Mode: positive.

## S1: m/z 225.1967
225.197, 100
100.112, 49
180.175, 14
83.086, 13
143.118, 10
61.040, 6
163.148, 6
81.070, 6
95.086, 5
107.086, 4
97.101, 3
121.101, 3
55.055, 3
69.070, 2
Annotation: Precursor loses CH3NO to 180.175. Tentatively Dicyclohexylurea, O=C(NC1CCCCC1)NC1CCCCC1 or a related isomer (C13H24N2O, [M+H]+). Elutes at 9.9 min.
Possible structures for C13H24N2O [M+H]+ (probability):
0.37 Dicyclohexylurea, O=C(NC1CCCCC1)NC1CCCCC1
0.63 something else

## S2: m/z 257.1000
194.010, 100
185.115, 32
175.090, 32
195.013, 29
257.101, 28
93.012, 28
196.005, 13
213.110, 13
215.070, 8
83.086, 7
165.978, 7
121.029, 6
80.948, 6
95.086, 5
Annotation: Precursor loses CO2 to 213.110. Fragments with one fitting formula: 83.086 C6H11+. Formula: undetermined. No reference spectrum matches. Elutes at 9.9 min.

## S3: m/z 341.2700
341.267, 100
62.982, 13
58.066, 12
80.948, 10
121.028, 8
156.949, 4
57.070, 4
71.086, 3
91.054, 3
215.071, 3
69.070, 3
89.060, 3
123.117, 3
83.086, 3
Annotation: Fragments with one fitting formula: 123.117 C9H15+, 91.054 C7H7+, 89.060 C4H9O2+, 83.086 C6H11+, 71.086 C5H11+, 69.070 C5H9+, 58.066 C3H8N+, 57.070 C4H9+. Possible markers: 91.054 (benzyl or tropylium), 89.060 (polyethylene glycol unit). Formula: undetermined. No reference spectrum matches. Elutes at 9.9 min.

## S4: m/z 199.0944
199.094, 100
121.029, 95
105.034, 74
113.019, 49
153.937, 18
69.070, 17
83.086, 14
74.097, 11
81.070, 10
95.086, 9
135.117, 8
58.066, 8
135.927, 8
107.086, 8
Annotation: Fragments with one fitting formula: 83.086 C6H11+, 69.070 C5H9+, 58.066 C3H8N+. Formula: undetermined. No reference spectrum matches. Elutes at 9.9 min.

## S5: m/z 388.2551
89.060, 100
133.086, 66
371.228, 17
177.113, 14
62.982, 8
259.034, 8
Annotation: Precursor loses NH3 to 371.228. Likely Octaethylene glycol, OCCOCCOCCOCCOCCOCCOCCOCCO (C16H34O9, [M+NH4]+). Likely class: Organooxygen compounds. Elutes at 9.9 min.
Possible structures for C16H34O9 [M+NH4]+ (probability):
0.88 Octaethylene glycol, OCCOCCOCCOCCOCCOCCOCCOCCO
0.12 something else

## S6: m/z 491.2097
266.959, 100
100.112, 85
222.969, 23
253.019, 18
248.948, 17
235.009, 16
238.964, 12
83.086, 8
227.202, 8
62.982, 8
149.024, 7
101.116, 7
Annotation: Fragments with one fitting formula: 100.112 C6H14N+, 83.086 C6H11+. Formula: undetermined. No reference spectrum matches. Elutes at 9.9 min.

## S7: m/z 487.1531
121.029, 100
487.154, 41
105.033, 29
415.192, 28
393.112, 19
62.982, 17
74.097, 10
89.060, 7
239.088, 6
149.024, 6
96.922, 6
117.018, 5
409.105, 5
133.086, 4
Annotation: Peaks explained: 409.105 C26H17O5+, 393.112 C26H17O4+, 239.088 C19H11+, 149.024 C8H5O3+, 117.018 C4H5O4+, 105.033 C7H5O+. Best ion formula, uncertain: C32H23O5+. Elutes at 9.9 min.

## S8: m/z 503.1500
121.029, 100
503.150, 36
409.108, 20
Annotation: Ion C32H23O6+, likely [M+H]+ of C32H22O6; structure open. Elutes at 9.9 min.

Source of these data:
Acquired on: Q Exactive
Sample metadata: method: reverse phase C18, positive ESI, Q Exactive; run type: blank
Data set: ABX 3D Mouse Plates 1-16
Tags: 3DMouse
